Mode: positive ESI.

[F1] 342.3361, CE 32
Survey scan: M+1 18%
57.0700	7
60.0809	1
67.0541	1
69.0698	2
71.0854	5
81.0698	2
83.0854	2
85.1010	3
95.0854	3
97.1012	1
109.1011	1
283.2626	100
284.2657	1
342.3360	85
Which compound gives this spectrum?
Likely hexadecanoylcholine, CCCCCCCCCCCCCCCC(=O)OCC[N+](C)(C)C or a close isomer (C21H44NO2, [M]+). RT = 5.2 min.
Possible structures for C21H44NO2 [M]+ (probability): hexadecanoylcholine, CCCCCCCCCCCCCCCC(=O)OCC[N+](C)(C)C, p=71%; none of these, p=29%
Peaks: m/z 342.3360 precursor; m/z 283.2626 C18H35O2+ (C3H9N lost); m/z 71.0854 C5H11+; m/z 57.0700 C4H9+

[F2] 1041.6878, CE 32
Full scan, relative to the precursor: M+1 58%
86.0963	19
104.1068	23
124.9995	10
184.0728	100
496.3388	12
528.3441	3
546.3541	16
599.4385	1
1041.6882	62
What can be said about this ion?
Low-mass fragments fit 104.1068 C5H14NO+, 86.0963 C5H12N+. Often a marker: 104.1068 (choline); isomers are possible. No formula scored well. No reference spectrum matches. RT = 5.0 min

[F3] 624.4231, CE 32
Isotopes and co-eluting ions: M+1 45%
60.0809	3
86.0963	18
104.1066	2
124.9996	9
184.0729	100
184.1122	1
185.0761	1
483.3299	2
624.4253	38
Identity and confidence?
Formula candidates: C31H63NO9P+ (95% of fragment height). The first would be C31H62NO9P as [M+H]+. Assuming C31H63NO9P+: peaks explained: 184.0729 C5H15NO4P+, 124.9996 C2H6O4P+, 86.0963 C5H12N+. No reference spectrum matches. RT = 5.2 min

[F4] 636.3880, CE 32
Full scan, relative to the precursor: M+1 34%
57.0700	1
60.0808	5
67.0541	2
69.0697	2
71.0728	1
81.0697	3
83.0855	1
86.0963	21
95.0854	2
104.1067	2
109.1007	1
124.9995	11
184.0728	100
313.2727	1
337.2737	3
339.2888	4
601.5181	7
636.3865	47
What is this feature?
Best ion formula, uncertain: C31H59NO10P+. RT = 5.1 min.
Peaks: m/z 636.3865 precursor; m/z 184.0728 C5H15NO4P+; m/z 124.9995 C2H6O4P+; m/z 86.0963 C5H12N+; m/z 60.0808 C3H10N+

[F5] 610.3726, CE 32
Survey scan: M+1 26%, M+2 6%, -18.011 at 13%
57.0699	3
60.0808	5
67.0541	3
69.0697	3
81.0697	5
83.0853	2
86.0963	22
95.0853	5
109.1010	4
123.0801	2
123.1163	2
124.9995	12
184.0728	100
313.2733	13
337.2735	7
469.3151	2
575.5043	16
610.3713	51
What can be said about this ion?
Tentatively the lipid PC 21:1;O2 (C29H56NO10P, [M+H]+). A better scan would help confirm this. RT = 5.1 min.
Peaks: m/z 610.3713 precursor; m/z 337.2735 C21H37O3+; m/z 313.2733 C19H37O3+; m/z 184.0728 C5H15NO4P+; m/z 124.9995 C2H6O4P+; m/z 95.0853 C7H11+; m/z 86.0963 C5H12N+; m/z 81.0697 C6H9+; m/z 60.0808 C3H10N+

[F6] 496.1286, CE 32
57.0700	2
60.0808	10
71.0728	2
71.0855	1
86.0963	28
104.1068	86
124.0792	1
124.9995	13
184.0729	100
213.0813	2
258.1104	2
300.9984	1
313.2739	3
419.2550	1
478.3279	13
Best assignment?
Low-mass fragments fit 104.1068 C5H14NO+, 86.0963 C5H12N+, 60.0808 C3H10N+. Often a marker: 104.1068 (choline); isomers are possible. Formula candidates: C22H28NO8P2+ (84% of fragment height). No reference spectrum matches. The spectrum may be mixed. RT = 5.2 min

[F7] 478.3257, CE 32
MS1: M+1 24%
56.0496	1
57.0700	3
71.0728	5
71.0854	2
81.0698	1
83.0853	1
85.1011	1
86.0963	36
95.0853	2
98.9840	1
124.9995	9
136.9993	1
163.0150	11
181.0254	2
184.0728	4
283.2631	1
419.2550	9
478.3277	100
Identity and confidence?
Probably LPC 16:0, C24H50NO7P, as [M+H-H2O]+. RT = 5.2 min.
Peaks: m/z 478.3277 precursor; m/z 419.2550 C21H40O6P+ (C3H9N lost); m/z 184.0728 C5H15NO4P+; m/z 181.0254 C5H10O5P+; m/z 163.0150 C5H8O4P+; m/z 124.9995 C2H6O4P+; m/z 95.0853 C7H11+; m/z 86.0963 C5H12N+; m/z 71.0854 C5H11+; m/z 57.0700 C4H9+

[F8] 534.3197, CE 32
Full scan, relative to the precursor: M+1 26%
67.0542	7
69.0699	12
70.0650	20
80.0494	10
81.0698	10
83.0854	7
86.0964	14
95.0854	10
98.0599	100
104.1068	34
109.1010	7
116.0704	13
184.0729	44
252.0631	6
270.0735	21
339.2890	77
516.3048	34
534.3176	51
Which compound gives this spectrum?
Best ion formula, uncertain: C24H50NNaO8P+. The call may need more than this one scan. RT = 5.1 min.
Peaks: m/z 534.3176 precursor; m/z 516.3048 C24H48NNaO7P+ (H2O lost); m/z 339.2890 C21H39O3+ (C3H11NNaO5P lost); m/z 116.0704 C5H10NO2+; m/z 109.1010 C8H13+; m/z 104.1068 C5H14NO+; m/z 98.0599 C5H8NO+; m/z 95.0854 C7H11+; m/z 86.0964 C5H12N+; m/z 83.0854 C6H11+; m/z 81.0698 C6H9+; m/z 80.0494 C5H6N+; m/z 70.0650 C4H8N+; m/z 69.0699 C5H9+; m/z 67.0542 C5H7+

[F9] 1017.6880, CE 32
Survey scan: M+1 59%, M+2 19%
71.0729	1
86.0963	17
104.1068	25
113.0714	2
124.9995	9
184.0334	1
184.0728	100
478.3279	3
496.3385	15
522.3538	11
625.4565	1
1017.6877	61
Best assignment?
Low-mass fragments fit 104.1068 C5H14NO+, 86.0963 C5H12N+. Often a marker: 104.1068 (choline); isomers are possible. No formula scored well. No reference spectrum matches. RT = 5.2 min

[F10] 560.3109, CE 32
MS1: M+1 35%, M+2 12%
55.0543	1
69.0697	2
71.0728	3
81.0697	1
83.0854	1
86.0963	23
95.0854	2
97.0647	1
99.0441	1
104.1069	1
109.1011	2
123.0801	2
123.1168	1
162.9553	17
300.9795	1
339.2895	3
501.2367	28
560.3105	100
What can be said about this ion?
Probably LPC 18:1, C26H52NO7P, as [M+K]+. Another ion of the same compound would help confirm this. RT = 5.2 min.
Peaks: m/z 560.3105 precursor; m/z 501.2367 C23H43KO7P+ (C3H9N lost); m/z 339.2895 C21H39O3+; m/z 162.9553 C2H5KO4P+; m/z 109.1011 C8H13+; m/z 104.1069 C5H14NO+; m/z 99.0441 C5H7O2+; m/z 97.0647 C6H9O+; m/z 95.0854 C7H11+; m/z 86.0963 C5H12N+; m/z 83.0854 C6H11+; m/z 81.0697 C6H9+; m/z 69.0697 C5H9+

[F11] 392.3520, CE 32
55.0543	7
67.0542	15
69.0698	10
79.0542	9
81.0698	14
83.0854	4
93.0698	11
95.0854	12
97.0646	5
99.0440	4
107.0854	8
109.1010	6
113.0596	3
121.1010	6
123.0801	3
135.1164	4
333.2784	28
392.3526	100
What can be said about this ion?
Probably FA 20:3 ester of choline, C25H46NO2, as [M]+. The spectrum may be mixed. RT = 5.0 min.
Peaks: m/z 392.3526 precursor; m/z 333.2784 C22H37O2+ (C3H9N lost); m/z 135.1164 C10H15+; m/z 113.0596 C6H9O2+; m/z 109.1010 C8H13+; m/z 107.0854 C8H11+; m/z 99.0440 C5H7O2+; m/z 97.0646 C6H9O+; m/z 95.0854 C7H11+; m/z 93.0698 C7H9+; m/z 83.0854 C6H11+; m/z 81.0698 C6H9+; m/z 79.0542 C6H7+; m/z 69.0698 C5H9+; m/z 67.0542 C5H7+; m/z 55.0543 C4H7+

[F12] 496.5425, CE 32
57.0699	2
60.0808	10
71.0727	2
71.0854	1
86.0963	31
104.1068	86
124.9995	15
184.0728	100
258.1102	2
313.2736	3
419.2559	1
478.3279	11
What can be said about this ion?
Low-mass fragments fit 104.1068 C5H14NO+, 86.0963 C5H12N+, 60.0808 C3H10N+. Often a marker: 104.1068 (choline); isomers are possible. No formula scored well. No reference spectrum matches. The spectrum may be mixed. RT = 5.2 min

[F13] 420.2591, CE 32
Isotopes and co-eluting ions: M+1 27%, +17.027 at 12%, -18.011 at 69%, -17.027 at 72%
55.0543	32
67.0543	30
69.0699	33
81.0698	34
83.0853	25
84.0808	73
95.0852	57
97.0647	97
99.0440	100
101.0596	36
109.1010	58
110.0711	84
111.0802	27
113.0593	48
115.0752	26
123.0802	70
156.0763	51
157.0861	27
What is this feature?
Best ion formula, uncertain: C20H38NO8+. RT = 5.1 min.
Peaks: m/z 157.0861 C8H13O3+; m/z 115.0752 C6H11O2+; m/z 113.0593 C6H9O2+; m/z 111.0802 C7H11O+; m/z 109.1010 C8H13+; m/z 101.0596 C5H9O2+; m/z 99.0440 C5H7O2+; m/z 97.0647 C6H9O+; m/z 95.0852 C7H11+; m/z 83.0853 C6H11+; m/z 81.0698 C6H9+; m/z 69.0699 C5H9+; m/z 67.0543 C5H7+; m/z 55.0543 C4H7+

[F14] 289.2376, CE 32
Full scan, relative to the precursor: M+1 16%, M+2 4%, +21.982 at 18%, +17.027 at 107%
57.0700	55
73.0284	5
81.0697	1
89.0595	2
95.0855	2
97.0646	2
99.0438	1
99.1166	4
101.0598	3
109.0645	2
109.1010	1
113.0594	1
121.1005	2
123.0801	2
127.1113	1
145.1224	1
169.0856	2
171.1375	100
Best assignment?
Tentatively 2-(2-butoxyethoxy)ethyl 2-ethylhexanoate, CCCCOCCOCCOC(=O)C(CC)CCCC (C16H32O4, [M+H]+). RT = 4.9 min.
Possible structures for C16H32O4 [M+H]+ (probability): 2-(2-butoxyethoxy)ethyl 2-ethylhexanoate, CCCCOCCOCCOC(=O)C(CC)CCCC, p=52%; none of these, p=48%
Peaks: m/z 171.1375 C10H19O2+ (C6H14O2 lost); m/z 73.0284 C3H5O2+; m/z 57.0700 C4H9+

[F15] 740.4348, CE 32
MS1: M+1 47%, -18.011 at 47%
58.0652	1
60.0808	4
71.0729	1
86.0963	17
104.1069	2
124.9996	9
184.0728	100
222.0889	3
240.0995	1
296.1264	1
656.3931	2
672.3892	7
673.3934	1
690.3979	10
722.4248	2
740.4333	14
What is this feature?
Formula candidates: C35H67NO13P+ (100% of fragment height); C40H63NNaO10+ (100% of fragment height). The first would be C35H66NO13P as [M+H]+. Assuming C35H67NO13P+: main product ions: 690.3979 C34H61NO11P+, 672.3892 C34H59NO10P+, 184.0728 C5H15NO4P+, 124.9996 C2H6O4P+, 86.0963 C5H12N+, 60.0808 C3H10N+. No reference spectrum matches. RT = 5.0 min

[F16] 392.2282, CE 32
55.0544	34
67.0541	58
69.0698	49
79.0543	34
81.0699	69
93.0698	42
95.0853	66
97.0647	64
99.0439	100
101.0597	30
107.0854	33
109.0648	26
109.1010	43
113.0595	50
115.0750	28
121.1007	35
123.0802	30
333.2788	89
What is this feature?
Best ion formula, uncertain: C18H34NO8+. The spectrum may be mixed. RT = 5.1 min.
Peaks: m/z 115.0750 C6H11O2+; m/z 113.0595 C6H9O2+; m/z 109.1010 C8H13+; m/z 109.0648 C7H9O+; m/z 107.0854 C8H11+; m/z 101.0597 C5H9O2+; m/z 99.0439 C5H7O2+; m/z 97.0647 C6H9O+; m/z 95.0853 C7H11+; m/z 93.0698 C7H9+; m/z 81.0699 C6H9+; m/z 79.0543 C6H7+; m/z 69.0698 C5H9+; m/z 67.0541 C5H7+; m/z 55.0544 C4H7+

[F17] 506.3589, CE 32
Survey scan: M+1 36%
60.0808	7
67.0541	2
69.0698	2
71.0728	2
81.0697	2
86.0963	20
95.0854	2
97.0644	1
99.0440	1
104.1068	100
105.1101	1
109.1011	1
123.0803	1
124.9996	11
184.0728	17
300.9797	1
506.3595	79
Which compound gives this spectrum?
Probably LPC O-18:2, C26H52NO6P, as [M+H]+. RT = 5.0 min.
Peaks: m/z 506.3595 precursor; m/z 184.0728 C5H15NO4P+; m/z 124.9996 C2H6O4P+; m/z 104.1068 C5H14NO+; m/z 86.0963 C5H12N+; m/z 60.0808 C3H10N+

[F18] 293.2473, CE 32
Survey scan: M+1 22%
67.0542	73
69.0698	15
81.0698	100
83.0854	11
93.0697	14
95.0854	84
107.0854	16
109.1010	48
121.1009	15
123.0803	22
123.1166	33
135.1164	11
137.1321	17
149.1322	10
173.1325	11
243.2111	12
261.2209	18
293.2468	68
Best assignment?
Tentatively the lipid FA 18:3 methyl ester (C19H32O2, [M+H]+). RT = 5.0 min.
Peaks: m/z 293.2468 precursor; m/z 261.2209 C18H29O+ (CH4O lost); m/z 243.2111 C18H27+ (CH6O2 lost); m/z 149.1322 C11H17+ (C8H16O2 lost); m/z 137.1321 C10H17+ (C9H16O2 lost); m/z 135.1164 C10H15+ (C9H18O2 lost); m/z 109.1010 C8H13+ (C11H20O2 lost); m/z 107.0854 C8H11+ (C11H22O2 lost); m/z 95.0854 C7H11+ (C12H22O2 lost); m/z 93.0697 C7H9+; m/z 83.0854 C6H11+; m/z 81.0698 C6H9+; m/z 69.0698 C5H9+; m/z 67.0542 C5H7+

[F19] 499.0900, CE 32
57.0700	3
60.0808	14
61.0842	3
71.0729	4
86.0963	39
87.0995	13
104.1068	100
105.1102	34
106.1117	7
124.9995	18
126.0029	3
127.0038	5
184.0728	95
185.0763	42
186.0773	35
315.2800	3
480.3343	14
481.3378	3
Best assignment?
Low-mass fragments fit 104.1068 C5H14NO+, 86.0963 C5H12N+, 60.0808 C3H10N+. Often a marker: 104.1068 (choline); isomers are possible. No formula scored well. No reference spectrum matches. The spectrum may be mixed. RT = 5.2 min

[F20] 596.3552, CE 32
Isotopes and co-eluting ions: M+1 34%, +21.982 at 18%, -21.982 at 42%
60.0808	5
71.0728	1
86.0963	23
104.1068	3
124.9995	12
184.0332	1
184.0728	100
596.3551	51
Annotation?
Probably PC 20:1;O2, C28H54NO10P, as [M+H]+. RT = 5.2 min.
Peaks: m/z 596.3551 precursor; m/z 184.0728 C5H15NO4P+; m/z 124.9995 C2H6O4P+; m/z 86.0963 C5H12N+; m/z 60.0808 C3H10N+

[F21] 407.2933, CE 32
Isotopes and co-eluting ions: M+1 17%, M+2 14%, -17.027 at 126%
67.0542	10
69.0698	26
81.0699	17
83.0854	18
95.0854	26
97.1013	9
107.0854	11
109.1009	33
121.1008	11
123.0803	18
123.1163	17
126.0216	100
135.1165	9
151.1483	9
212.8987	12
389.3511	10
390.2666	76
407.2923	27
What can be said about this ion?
The ion is C23H44KO3+. Another ion of the same compound would help confirm this. RT = 5.0 min

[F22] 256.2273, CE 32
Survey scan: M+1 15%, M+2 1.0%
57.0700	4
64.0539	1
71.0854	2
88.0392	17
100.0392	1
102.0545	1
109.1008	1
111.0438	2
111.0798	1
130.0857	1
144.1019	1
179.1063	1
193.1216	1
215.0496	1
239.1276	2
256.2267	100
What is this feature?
Tentatively 3-dodecyl-1,3-oxazolidin-2-one, CCCCCCCCCCCCN1CCOC1=O or a related isomer (C15H29NO2, [M+H]+). Class: Azolidines. RT = 5.1 min.
Possible structures for C15H29NO2 [M+H]+ (probability): 3-dodecyl-1,3-oxazolidin-2-one, CCCCCCCCCCCCN1CCOC1=O, p=64%; none of these, p=36%
Peaks: m/z 256.2267 precursor; m/z 130.0857 C6H12NO2+ (C9H18 lost); m/z 111.0798 C7H11O+ (C8H19NO lost); m/z 111.0438 C6H7O2+ (C9H23N lost); m/z 109.1008 C8H13+ (C7H17NO2 lost); m/z 100.0392 C4H6NO2+ (C11H24 lost); m/z 88.0392 C3H6NO2+ (C12H24 lost); m/z 71.0854 C5H11+ (C10H19NO2 lost); m/z 57.0700 C4H9+ (C11H21NO2 lost)

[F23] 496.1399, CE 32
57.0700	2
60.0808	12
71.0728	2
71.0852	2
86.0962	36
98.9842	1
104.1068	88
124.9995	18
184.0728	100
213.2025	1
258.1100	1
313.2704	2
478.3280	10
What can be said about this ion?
Low-mass fragments fit 104.1068 C5H14NO+, 86.0962 C5H12N+, 60.0808 C3H10N+. Often a marker: 104.1068 (choline); isomers are possible. Formula candidates: C20H27NNaO12+ (87% of fragment height). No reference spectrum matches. The spectrum may be mixed. RT = 5.3 min

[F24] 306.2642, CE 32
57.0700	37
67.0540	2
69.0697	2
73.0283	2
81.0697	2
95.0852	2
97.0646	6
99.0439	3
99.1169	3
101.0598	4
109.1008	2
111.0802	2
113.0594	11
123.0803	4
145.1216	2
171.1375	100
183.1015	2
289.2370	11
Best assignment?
C16H36NO4+; most likely C16H32O4 as [M+NH4]+. No structure assigned. Some main peaks are unassigned, so the spectrum may be mixed. The spectrum may be mixed. RT = 4.9 min

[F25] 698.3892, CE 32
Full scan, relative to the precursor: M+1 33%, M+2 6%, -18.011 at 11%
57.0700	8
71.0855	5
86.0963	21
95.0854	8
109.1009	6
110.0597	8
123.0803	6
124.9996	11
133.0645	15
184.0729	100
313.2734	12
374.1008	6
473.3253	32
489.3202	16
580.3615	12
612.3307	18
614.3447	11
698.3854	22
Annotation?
Low-mass fragments fit 109.1009 C8H13+, 95.0854 C7H11+, 86.0963 C5H12N+, 71.0855 C5H11+, 57.0700 C4H9+. Formula candidates: C32H61NO13P+ (100% of fragment height); C39H56NO10+ (95% of fragment height); C37H57NNaO10+ (100% of fragment height). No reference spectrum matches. RT = 5.1 min

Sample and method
Species: Mus musculus
Mass spectrometer: Thermo Q Exactive HF hybrid Orbitrap
Sample metadata: medium: standard chow diet; material: liver
Project: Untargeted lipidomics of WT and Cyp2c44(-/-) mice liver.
